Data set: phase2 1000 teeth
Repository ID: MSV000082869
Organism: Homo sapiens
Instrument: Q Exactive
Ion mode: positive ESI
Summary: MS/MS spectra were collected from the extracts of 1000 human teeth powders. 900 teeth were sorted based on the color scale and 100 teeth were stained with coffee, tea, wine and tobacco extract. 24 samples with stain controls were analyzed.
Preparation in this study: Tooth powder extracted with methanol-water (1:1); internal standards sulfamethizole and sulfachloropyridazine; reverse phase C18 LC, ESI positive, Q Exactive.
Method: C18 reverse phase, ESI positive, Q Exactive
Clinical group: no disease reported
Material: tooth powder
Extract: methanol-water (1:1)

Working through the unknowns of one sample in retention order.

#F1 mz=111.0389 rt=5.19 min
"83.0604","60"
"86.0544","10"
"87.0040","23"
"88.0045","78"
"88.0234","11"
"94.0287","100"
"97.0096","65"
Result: Not annotated.

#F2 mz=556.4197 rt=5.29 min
"81.0701","12" C6H9+
"84.0808","8" C5H10N+
"90.9764","4"
"95.0856","4"
"102.0913","29" C5H12NO+
"123.1168","22" C9H15+
"145.0495","13" C6H9O4+
"158.9638","4"
"255.2316","62" C16H31O2+
"312.2890","100" C19H38NO2+
"338.3054","4" C21H40NO2+
"556.4214","38" C31H58NO7+ (precursor)
Result: C31H58NO7+; most likely C31H57NO7 as [M+H]+. No structure assigned.
Chance of each structure for C31H57NO7 [M+H]+: CCCCCCCCCCCCCC(=O)OCCN1C(C)(C)CC(OC(=O)CCC(=O)OCCO)CC1(C)C (in silico) (18%) | other (82%)

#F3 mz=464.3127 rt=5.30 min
"107.0854","5" C8H11+
"119.0855","100" C9H11+
"135.0802","10" C9H11O+
"292.2993","14" C20H38N+
"310.3097","8" C20H40NO+
"433.1771","4"
"446.3029","4"
"464.3119","5" C23H47NO6P+ (precursor)
Result: Tentatively the lipid LPE O-18:2 (C23H46NO6P, [M+H]+).
